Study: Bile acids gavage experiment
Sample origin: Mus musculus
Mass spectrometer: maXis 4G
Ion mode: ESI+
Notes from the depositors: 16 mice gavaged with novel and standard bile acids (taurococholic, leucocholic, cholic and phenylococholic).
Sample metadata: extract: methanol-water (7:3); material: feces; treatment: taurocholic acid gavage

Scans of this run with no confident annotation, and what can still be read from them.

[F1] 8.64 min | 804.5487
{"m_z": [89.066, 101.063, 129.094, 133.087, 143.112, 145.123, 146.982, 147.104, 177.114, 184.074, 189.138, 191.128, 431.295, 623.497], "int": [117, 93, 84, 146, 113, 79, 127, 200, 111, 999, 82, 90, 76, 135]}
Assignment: C46H79NO8P+; most likely C46H78NO8P as [M+H]+. No structure assigned. Likely class: Glycerophospholipids.
Peak formulas, by exact mass: 145.123 = C8H17O2+; 147.104 = C10H13N+•; 184.074 = C5H15NO4P+; 191.128 = C9H19O4+

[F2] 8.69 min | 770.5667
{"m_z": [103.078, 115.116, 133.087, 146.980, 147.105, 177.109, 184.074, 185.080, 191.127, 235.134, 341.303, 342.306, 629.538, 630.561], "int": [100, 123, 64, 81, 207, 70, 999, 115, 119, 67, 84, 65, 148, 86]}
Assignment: C43H81NO8P+; most likely C43H80NO8P as [M+H]+. No structure assigned. Likely class: Glycerophospholipids.
Peak formulas, by exact mass: 147.105 = C10H13N+•; 184.074 = C5H15NO4P+; 185.080 = C9H13O4+; 191.127 = C9H19O4+; 235.134 = C14H19O3+; 341.303 = C21H41O3+; 630.561 = C37H77NO4P+

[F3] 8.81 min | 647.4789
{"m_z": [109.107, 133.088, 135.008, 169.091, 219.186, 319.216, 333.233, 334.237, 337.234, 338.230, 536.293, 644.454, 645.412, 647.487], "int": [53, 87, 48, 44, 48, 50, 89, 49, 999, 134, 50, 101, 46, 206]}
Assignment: Best ion formula, uncertain: C37H68NaO7+. Another ion of the same compound would help confirm this.
Peak formulas, by exact mass: 337.234 = C18H34NaO4+; 647.487 = C37H68NaO7+ (precursor)

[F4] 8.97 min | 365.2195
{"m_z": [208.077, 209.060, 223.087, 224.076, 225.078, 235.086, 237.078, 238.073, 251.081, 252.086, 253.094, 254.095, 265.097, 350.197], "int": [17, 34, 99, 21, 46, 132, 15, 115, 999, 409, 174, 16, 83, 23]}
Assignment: Tentatively 1-(methylamino)-4-(octylamino)anthracene-9,10-dione, CCCCCCCCNc1ccc(NC)c2c1C(=O)c1ccccc1C2=O or a related isomer (C23H28N2O2, [M+H]+). Likely class: Anthracenes.
Peak formulas, by exact mass: 223.087 = C14H11N2O+; 235.086 = C15H11N2O+; 238.073 = C14H10N2O2+•; 251.081 = C15H11N2O2+; 265.097 = C16H13N2O2+
Candidates for C23H28N2O2 [M+H]+, with the chance of each: 1-(methylamino)-4-(octylamino)anthracene-9,10-dione, CCCCCCCCNc1ccc(NC)c2c1C(=O)c1ccccc1C2=O, p=0.35; 1-(2-ethylhexylamino)-4-(methylamino)anthracene-9,10-dione, CCCCC(CC)CNc1ccc(NC)c2c1C(=O)c1ccccc1C2=O, p=0.20; none of these, p=0.45

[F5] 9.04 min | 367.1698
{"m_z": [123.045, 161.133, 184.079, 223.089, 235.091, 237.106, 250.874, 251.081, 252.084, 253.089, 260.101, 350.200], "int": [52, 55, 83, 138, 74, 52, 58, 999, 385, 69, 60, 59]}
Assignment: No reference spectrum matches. No confident formula. Low-mass fragments fit 161.133 C12H17+, 123.045 C7H7O2+.

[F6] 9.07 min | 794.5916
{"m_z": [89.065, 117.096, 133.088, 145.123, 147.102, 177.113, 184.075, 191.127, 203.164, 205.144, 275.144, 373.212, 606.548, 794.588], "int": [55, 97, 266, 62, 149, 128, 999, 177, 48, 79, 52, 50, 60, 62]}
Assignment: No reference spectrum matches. No confident formula. Low-mass fragments fit 147.102 C7H15O3+, 145.123 C8H17O2+.

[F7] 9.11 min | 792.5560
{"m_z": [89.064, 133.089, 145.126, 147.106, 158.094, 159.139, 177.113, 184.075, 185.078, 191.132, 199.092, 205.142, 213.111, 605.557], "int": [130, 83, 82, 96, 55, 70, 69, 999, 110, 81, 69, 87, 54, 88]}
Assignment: Best ion formula, uncertain: C45H79NO8P+. This scan alone may not settle the call.
Peak formulas, by exact mass: 159.139 = C9H19O2+; 205.142 = C10H21O4+; 213.111 = C11H17O4+

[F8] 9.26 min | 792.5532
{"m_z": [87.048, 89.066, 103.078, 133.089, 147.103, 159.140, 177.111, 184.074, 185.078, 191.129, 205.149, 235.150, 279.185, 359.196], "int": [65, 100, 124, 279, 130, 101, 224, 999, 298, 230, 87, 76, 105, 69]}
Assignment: Best ion formula, uncertain: C45H79NO8P+.
Peak formulas, by exact mass: 147.103 = C7H15O3+; 184.074 = C5H15NO4P+; 191.129 = C9H19O4+; 235.150 = C18H19+; 279.185 = C16H25NO3+•; 359.196 = C18H32O5P+

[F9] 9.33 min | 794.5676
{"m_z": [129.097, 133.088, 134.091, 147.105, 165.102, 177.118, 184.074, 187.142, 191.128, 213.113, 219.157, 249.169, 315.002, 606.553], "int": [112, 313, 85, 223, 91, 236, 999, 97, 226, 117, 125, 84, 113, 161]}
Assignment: Best ion formula, uncertain: C45H81NO8P+. Likely class: Glycerophospholipids.
Peak formulas, by exact mass: 147.105 = C10H13N+•; 184.074 = C5H15NO4P+; 191.128 = C9H19O4+; 213.113 = C11H17O4+; 249.169 = C12H25O5+

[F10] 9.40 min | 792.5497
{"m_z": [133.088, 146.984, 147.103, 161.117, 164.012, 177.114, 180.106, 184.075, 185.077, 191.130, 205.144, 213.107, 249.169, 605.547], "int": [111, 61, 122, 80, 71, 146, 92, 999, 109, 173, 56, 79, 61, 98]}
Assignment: Best ion formula, uncertain: C43H80NNaO8P+. Another ion of the same compound would help confirm this.
Peak formulas, by exact mass: 146.984 = C4H4O4P+; 147.103 = C7H15O3+; 161.117 = C8H17O3+; 205.144 = C10H21O4+; 249.169 = C12H25O5+

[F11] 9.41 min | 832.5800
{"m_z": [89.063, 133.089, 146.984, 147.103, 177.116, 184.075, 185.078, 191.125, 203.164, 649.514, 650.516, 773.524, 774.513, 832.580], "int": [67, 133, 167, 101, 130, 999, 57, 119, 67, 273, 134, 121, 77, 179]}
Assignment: C48H83NO8P+; most likely C48H82NO8P as [M+H]+. No structure assigned. Likely class: Glycerophospholipids.
Peak formulas, by exact mass: 146.984 = C4H4O4P+; 147.103 = C10H13N+•; 177.116 = C11H15NO+•; 203.164 = C11H23O3+; 774.513 = C44H73NO8P+; 832.580 = C48H83NO8P+ (precursor)

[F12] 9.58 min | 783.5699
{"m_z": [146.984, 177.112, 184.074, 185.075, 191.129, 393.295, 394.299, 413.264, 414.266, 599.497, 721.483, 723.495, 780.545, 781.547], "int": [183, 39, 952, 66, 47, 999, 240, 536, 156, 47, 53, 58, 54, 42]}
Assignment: Tentatively the lipid PC 36:4 (C44H80NO8P, [M+H]+). The selected precursor is its M+1 isotope peak.

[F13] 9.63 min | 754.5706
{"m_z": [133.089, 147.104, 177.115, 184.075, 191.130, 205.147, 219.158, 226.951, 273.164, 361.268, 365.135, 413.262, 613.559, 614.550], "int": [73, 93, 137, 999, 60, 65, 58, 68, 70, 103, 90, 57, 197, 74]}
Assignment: Best ion formula, uncertain: C43H81NO7P+. Likely class: Glycerophospholipids.
Peak formulas, by exact mass: 177.115 = C11H15NO+•; 219.158 = C11H23O4+; 613.559 = C41H73O3+; 614.550 = C40H72NO3+

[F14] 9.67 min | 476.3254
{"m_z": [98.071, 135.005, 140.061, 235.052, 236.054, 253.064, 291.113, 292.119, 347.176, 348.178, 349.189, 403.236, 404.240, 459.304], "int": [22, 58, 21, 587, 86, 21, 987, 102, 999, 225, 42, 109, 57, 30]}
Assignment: [M+NH4]+ of C28H43O3P; best candidate, uncertain: bis(2,4-ditert-butylphenyl) hydrogen phosphite, CC(C)(C)c1ccc(OP(O)Oc2ccc(C(C)(C)C)cc2C(C)(C)C)c(C(C)(C)C)c1. Likely class: Benzene and substituted derivatives.
Peak formulas, by exact mass: 235.052 = C12H12O3P+; 291.113 = C16H20O3P+; 347.176 = C20H28O3P+
Candidates for C28H43O3P [M+NH4]+, with the chance of each: bis(2,4-ditert-butylphenyl) hydrogen phosphite, CC(C)(C)c1ccc(OP(O)Oc2ccc(C(C)(C)C)cc2C(C)(C)C)c(C(C)(C)C)c1, p=0.57; none of these, p=0.43

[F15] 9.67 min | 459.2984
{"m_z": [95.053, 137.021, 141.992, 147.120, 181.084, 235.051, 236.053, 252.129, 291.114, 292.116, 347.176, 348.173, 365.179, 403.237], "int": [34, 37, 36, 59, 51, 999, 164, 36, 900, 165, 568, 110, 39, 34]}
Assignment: C28H44O3P+; most likely C28H43O3P as [M+H]+. No structure assigned. Likely class: Benzene and substituted derivatives.
Peak formulas, by exact mass: 235.051 = C12H12O3P+; 291.114 = C16H20O3P+; 347.176 = C20H28O3P+
Candidates for C28H43O3P [M+H]+, with the chance of each: bis(2,4-ditert-butylphenyl) hydrogen phosphite, CC(C)(C)c1ccc(OP(O)Oc2ccc(C(C)(C)C)cc2C(C)(C)C)c(C(C)(C)C)c1, p=0.49; bis(3,5-ditert-butylphenyl) hydrogen phosphite, CC(C)(C)c1cc(OP(O)Oc2cc(C(C)(C)C)cc(C(C)(C)C)c2)cc(C(C)(C)C)c1, p=0.03; bis(3,4-ditert-butylphenyl) hydrogen phosphite, CC(C)(C)c1ccc(OP(O)Oc2ccc(C(C)(C)C)c(C(C)(C)C)c2)cc1C(C)(C)C, p=0.03; none of these, p=0.45

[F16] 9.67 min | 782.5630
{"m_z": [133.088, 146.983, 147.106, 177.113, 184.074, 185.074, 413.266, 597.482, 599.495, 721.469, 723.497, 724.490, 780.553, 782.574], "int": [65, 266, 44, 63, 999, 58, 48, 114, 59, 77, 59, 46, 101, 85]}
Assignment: Best ion formula, uncertain: C44H81NO8P+. Likely class: Glycerophospholipids.
Peak formulas, by exact mass: 146.983 = C4H4O4P+; 184.074 = C5H15NO4P+; 413.266 = C19H42O7P+; 597.482 = C32H70O7P+; 723.497 = C41H72O8P+; 724.490 = C40H71NO8P+; 782.574 = C44H81NO8P+ (precursor)

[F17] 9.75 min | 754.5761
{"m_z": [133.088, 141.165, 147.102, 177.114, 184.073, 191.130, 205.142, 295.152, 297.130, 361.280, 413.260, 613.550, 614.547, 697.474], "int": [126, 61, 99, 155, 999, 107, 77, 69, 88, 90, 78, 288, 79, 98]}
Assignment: Best ion formula, uncertain: C43H81NO7P+. This scan alone may not settle the call.
Peak formulas, by exact mass: 141.165 = C10H21+; 147.102 = C7H15O3+; 184.073 = C5H15NO4P+; 191.130 = C12H17NO+•

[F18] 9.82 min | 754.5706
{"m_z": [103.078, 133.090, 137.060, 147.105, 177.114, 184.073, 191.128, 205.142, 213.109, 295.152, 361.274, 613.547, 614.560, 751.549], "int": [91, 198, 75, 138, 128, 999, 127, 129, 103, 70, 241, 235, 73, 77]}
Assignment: Best ion formula, uncertain: C43H81NO7P+. Likely class: Glycerophospholipids.
Peak formulas, by exact mass: 137.060 = C8H9O2+; 147.105 = C10H13N+•; 184.073 = C5H15NO4P+; 191.128 = C9H19O4+; 361.274 = C23H37O3+; 614.560 = C37H77NO3P+

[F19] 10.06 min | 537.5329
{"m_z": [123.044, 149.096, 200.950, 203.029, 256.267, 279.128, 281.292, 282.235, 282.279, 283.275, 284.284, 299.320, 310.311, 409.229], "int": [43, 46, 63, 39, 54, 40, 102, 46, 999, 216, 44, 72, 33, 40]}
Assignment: Best ion formula, uncertain: C34H69N2O2+.
Peak formulas, by exact mass: 123.044 = C7H7O2+; 149.096 = C10H13O+; 282.279 = C18H36NO+; 283.275 = C17H35N2O+
Candidates for C34H68N2O2 [M+H]+, with the chance of each: N-[2-(hexadecanoylamino)ethyl]hexadecanamide, CCCCCCCCCCCCCCCC(=O)NCCNC(=O)CCCCCCCCCCCCCCC, p=0.39; 2-hexyl-N-[2-(2-hexyldecanoylamino)ethyl]decanamide, CCCCCCCCC(CCCCCC)C(=O)NCCNC(=O)C(CCCCCC)CCCCCCCC, p=0.06; none of these, p=0.55

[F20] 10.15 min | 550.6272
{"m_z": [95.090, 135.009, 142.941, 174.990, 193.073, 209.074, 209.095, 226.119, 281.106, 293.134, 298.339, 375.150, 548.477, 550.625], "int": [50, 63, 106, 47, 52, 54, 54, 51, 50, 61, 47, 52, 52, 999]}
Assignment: Best ion formula, uncertain: C38H80N+. This scan alone may not settle the call.

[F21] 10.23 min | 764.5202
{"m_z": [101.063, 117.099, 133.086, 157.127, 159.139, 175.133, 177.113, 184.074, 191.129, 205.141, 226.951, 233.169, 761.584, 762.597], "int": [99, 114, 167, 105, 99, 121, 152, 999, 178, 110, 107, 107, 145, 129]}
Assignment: Best ion formula, uncertain: C43H75NO8P+. Likely class: Glycerophospholipids.
Peak formulas, by exact mass: 159.139 = C9H19O2+; 175.133 = C9H19O3+; 184.074 = C5H15NO4P+; 191.129 = C9H19O4+

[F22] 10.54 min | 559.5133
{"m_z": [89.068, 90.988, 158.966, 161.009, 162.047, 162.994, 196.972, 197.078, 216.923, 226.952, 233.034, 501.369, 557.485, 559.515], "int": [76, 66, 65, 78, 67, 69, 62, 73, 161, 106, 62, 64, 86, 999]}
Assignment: Best ion formula, uncertain: C34H68N2NaO2+. Another ion of the same compound would help confirm this.

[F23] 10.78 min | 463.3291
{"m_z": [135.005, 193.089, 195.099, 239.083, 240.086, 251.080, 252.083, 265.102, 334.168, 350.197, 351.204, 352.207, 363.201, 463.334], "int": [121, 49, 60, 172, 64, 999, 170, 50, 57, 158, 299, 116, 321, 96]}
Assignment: The ion is C30H43N2O2+. This scan alone may not settle the call.

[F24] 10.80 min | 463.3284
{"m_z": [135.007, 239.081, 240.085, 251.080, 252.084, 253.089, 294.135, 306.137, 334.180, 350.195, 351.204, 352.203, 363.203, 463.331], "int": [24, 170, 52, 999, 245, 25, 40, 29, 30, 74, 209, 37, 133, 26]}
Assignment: Tentatively 1,4-bis(octylamino)anthracene-9,10-dione, CCCCCCCCNc1ccc(NCCCCCCCC)c2c1C(=O)c1ccccc1C2=O or a related isomer (C30H42N2O2, [M+H]+). Likely class: Anthracenes.
Peak formulas, by exact mass: 239.081 = C14H11N2O2+; 251.080 = C15H11N2O2+; 463.331 = C30H43N2O2+ (precursor)
Candidates for C30H42N2O2 [M+H]+, with the chance of each: 1,4-bis(octylamino)anthracene-9,10-dione, CCCCCCCCNc1ccc(NCCCCCCCC)c2c1C(=O)c1ccccc1C2=O, p=0.26; 1,4-bis(2-ethylhexylamino)anthracene-9,10-dione, CCCCC(CC)CNc1ccc(NCC(CC)CCCC)c2c1C(=O)c1ccccc1C2=O, p=0.26; none of these, p=0.48

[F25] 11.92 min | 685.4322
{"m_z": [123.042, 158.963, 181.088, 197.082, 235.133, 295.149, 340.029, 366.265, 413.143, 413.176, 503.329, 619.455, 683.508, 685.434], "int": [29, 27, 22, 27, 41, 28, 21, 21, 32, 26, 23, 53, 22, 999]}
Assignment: Best ion formula, uncertain: C42H63NaO4P+. Another ion of the same compound would help confirm this.

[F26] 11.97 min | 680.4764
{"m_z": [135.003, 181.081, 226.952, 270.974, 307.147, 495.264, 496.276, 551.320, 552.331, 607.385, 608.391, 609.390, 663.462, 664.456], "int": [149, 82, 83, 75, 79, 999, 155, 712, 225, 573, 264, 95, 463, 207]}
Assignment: Best ion formula, uncertain: C42H67NO4P+. This scan alone may not settle the call.

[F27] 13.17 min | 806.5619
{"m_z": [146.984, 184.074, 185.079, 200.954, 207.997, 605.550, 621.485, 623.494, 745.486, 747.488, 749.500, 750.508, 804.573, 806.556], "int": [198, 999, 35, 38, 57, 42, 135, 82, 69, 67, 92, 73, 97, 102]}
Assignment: C46H81NO8P+; most likely C46H80NO8P as [M+H]+. No structure assigned. Likely class: Glycerophospholipids.
Peak formulas, by exact mass: 146.984 = C4H4O4P+; 184.074 = C5H15NO4P+; 605.550 = C39H73O4+; 750.508 = C42H73NO8P+

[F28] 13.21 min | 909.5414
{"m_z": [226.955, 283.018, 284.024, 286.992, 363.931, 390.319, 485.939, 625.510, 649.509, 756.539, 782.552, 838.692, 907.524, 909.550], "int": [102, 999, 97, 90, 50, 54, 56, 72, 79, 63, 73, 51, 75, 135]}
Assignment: C47H83NaO13P+; most likely C47H83O13P as [M+Na]+. No structure assigned. Likely class: Glycerophospholipids.
Peak formulas, by exact mass: 226.955 = C2H5NaO9P+; 286.992 = C8H9NaO8P+; 909.550 = C47H83NaO13P+ (precursor)

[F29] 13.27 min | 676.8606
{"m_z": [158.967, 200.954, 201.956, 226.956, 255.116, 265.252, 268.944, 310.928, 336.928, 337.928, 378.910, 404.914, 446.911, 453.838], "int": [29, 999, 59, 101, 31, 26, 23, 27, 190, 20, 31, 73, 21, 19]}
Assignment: Reads as inorganic or metal-containing ion.
